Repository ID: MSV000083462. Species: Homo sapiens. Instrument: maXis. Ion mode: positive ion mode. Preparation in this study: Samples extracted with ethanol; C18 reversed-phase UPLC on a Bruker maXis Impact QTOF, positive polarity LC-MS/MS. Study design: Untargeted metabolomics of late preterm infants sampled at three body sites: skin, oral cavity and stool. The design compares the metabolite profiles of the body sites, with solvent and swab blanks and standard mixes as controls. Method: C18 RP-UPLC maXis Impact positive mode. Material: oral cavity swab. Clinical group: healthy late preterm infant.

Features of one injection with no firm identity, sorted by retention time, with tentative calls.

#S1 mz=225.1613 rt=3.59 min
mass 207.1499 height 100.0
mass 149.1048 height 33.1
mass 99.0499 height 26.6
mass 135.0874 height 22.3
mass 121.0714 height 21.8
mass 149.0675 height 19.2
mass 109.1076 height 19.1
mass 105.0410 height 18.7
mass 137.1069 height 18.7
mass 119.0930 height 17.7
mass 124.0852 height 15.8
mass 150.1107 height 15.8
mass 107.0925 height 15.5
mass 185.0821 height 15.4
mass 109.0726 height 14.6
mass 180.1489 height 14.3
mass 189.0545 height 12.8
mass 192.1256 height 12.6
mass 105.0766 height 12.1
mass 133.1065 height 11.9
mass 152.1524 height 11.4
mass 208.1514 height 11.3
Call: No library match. No confident formula. Precursor loses H2O to 207.1499.

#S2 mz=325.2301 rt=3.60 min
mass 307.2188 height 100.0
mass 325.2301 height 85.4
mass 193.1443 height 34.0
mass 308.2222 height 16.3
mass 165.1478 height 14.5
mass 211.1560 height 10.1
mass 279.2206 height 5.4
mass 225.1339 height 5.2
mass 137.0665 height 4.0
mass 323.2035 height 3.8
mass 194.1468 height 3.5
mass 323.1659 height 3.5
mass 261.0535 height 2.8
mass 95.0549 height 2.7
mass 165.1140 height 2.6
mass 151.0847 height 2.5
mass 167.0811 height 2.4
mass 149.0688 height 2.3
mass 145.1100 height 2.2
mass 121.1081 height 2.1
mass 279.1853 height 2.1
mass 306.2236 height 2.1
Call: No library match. Candidate ion formulas, none certain: C21H29N2O+, score 0.51. Top candidate: [M+H]+ of C21H28N2O. Precursor loses H2O to 307.2188.

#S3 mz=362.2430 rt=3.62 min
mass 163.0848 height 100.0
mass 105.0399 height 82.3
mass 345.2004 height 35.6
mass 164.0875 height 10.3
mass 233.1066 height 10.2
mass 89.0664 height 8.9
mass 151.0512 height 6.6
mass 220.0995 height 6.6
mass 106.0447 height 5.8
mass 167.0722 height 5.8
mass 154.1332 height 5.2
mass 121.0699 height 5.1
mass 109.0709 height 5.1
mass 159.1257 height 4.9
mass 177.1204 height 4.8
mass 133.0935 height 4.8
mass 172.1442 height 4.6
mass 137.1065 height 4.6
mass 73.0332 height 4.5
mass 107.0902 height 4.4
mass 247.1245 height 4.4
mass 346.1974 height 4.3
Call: Tentative composition C20H32N3O3+. Another ion of the same compound would help confirm this. Some main peaks are unassigned, so the spectrum may be mixed.

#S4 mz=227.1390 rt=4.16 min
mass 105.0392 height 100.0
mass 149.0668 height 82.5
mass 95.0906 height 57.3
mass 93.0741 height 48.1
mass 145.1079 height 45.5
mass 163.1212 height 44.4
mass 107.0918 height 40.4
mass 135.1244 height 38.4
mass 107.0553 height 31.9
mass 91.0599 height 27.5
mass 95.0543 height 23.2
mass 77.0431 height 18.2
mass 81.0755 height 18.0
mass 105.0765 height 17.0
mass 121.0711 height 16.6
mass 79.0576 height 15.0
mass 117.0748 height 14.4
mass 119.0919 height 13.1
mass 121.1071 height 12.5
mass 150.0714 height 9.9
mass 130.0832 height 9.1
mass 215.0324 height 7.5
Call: Tentative composition C11H19N2O3+. The call may need more than this one scan. Some main peaks are unassigned, so the spectrum may be mixed.

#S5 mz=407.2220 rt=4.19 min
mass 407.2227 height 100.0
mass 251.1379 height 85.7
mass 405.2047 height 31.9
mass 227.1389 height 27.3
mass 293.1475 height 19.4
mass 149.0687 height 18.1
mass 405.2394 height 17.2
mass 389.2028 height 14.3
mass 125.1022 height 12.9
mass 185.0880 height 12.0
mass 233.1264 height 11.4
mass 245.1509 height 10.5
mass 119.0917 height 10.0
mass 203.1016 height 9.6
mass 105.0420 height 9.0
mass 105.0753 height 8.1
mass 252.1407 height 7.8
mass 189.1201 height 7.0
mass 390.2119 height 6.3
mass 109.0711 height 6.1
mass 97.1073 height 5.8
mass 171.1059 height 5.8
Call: Ion C18H32N4NaO5+, likely [M+Na]+ of C18H32N4O5; structure open. Another ion of the same compound would help confirm this. Estimated probability 0.75.

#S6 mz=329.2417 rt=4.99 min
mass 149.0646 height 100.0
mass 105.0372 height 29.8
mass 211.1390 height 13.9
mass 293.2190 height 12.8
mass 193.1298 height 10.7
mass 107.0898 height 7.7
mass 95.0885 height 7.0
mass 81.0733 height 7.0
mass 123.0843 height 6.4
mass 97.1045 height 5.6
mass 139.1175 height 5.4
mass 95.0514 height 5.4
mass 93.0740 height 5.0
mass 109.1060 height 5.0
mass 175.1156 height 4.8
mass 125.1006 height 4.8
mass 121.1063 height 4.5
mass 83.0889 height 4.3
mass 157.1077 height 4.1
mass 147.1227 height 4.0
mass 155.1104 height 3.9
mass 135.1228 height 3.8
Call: Tentative composition C17H33N2O4+. The call may need more than this one scan. Some main peaks are unassigned, so the spectrum may be mixed.

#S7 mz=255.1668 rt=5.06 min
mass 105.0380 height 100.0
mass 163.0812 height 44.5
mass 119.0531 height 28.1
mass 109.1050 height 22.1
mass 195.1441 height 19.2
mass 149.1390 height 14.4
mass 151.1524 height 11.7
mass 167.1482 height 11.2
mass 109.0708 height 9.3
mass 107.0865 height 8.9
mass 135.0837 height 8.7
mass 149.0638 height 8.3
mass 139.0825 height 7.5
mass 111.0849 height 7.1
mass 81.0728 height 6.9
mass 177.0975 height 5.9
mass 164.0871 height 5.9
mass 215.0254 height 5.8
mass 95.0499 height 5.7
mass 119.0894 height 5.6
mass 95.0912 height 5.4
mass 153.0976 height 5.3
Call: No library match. No confident formula. Precursor loses C2H4O2 to 195.1441. By mass alone: 149.1390 C5H17N4O+.

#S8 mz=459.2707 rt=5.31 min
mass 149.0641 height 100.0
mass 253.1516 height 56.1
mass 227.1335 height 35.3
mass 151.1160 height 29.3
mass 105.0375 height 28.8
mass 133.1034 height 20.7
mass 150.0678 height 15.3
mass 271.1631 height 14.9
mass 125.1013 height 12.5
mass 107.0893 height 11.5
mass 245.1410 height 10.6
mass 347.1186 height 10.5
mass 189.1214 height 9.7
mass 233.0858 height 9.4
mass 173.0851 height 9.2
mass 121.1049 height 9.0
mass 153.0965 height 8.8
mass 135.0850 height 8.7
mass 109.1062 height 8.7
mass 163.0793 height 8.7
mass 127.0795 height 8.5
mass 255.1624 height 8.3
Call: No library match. No confident formula.

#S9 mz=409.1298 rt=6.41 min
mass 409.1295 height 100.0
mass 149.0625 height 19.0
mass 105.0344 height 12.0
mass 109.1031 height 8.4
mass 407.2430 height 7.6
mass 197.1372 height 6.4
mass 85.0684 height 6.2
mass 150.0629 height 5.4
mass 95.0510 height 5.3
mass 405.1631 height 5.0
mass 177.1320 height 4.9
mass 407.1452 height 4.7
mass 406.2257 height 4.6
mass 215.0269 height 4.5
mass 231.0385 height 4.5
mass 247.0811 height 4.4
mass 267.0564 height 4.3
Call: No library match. No confident formula. By mass alone: 109.1031 C8H13+, 95.0510 C6H7O+.

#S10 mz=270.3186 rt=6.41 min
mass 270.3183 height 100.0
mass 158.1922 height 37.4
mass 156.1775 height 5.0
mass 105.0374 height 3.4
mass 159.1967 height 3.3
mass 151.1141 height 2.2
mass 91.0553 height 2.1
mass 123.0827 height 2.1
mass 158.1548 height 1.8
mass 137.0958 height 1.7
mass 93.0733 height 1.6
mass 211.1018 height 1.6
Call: Tentative composition C18H40N+. Likely class: Organonitrogen compounds. A better scan would help confirm this. Estimated probability 0.86.
Peak assignments: 270.3183 precursor; 158.1922 C10H24N+
Candidates for C18H40N [M]+, with the chance of each: Dimethyldioctylammonium, CCCCCCCC[N+](C)(C)CCCCCCCC 0.38; other 0.62

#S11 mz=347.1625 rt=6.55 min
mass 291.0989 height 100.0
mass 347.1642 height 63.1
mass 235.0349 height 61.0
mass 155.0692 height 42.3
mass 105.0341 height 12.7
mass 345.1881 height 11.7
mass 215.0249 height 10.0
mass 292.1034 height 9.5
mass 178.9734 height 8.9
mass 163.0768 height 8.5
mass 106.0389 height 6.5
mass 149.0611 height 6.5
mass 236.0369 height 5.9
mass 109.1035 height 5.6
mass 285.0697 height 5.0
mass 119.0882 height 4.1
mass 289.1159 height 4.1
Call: Tentative composition C14H29NaO6P+. Estimated probability 0.74.
Peak assignments: 291.0989 C10H21NaO6P+ loss of C4H8; 289.1159 C11H23NaO5P+ loss of C3H6O; 235.0349 C6H13NaO6P+; 163.0768 C10H11O2+; 149.0611 C9H9O2+; 105.0341 C7H5O+

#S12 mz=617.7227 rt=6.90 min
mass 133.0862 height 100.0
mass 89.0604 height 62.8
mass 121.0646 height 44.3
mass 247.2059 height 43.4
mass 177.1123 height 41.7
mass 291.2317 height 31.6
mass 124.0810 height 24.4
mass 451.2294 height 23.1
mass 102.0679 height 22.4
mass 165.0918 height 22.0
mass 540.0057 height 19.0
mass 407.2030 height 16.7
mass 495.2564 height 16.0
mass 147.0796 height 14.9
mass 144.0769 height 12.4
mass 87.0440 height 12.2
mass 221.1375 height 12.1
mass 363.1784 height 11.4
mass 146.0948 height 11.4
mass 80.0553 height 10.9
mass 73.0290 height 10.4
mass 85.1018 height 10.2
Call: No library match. No confident formula. By mass alone: 89.0604 C4H9O2+, 87.0440 C4H7O2+, 85.1018 C6H13+, 73.0290 C3H5O2+. Possible markers: 89.0604 (polyethylene glycol unit).

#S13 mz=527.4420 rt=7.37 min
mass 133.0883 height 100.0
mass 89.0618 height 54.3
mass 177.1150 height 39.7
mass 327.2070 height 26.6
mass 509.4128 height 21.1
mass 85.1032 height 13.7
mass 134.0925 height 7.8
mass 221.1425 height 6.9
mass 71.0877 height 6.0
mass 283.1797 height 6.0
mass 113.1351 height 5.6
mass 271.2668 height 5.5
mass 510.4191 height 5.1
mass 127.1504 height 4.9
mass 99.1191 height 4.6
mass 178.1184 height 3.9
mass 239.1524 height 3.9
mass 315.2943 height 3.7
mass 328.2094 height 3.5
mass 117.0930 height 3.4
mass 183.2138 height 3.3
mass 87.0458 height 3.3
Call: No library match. No confident formula. By mass alone: 89.0618 C4H9O2+, 85.1032 C6H13+. Possible markers: 89.0618 (polyethylene glycol unit).

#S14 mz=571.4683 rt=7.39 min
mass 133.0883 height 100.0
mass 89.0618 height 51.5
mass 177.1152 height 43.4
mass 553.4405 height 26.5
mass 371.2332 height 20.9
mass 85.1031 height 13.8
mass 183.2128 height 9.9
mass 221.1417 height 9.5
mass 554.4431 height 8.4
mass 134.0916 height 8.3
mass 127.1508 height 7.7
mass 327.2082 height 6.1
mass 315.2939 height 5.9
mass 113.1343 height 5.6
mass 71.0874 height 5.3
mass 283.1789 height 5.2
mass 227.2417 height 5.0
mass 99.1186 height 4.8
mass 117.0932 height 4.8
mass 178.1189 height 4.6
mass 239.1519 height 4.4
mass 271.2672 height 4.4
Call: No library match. No confident formula. By mass alone: 113.1343 C8H17+, 85.1031 C6H13+, 71.0874 C5H11+.

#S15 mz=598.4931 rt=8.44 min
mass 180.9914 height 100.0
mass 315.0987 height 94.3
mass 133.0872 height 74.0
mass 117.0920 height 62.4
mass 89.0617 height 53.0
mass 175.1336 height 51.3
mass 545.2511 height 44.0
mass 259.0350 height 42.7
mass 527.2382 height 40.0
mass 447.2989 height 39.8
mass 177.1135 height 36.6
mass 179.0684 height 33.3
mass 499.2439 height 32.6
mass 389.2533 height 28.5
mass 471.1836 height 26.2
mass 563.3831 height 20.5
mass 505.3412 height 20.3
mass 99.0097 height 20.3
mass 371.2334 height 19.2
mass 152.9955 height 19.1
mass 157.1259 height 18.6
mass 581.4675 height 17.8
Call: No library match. No confident formula. Precursor loses NH3 to 581.4675. By mass alone: 99.0097 C4H3O3+, 89.0617 C4H9O2+. Possible markers: 89.0617 (polyethylene glycol unit).
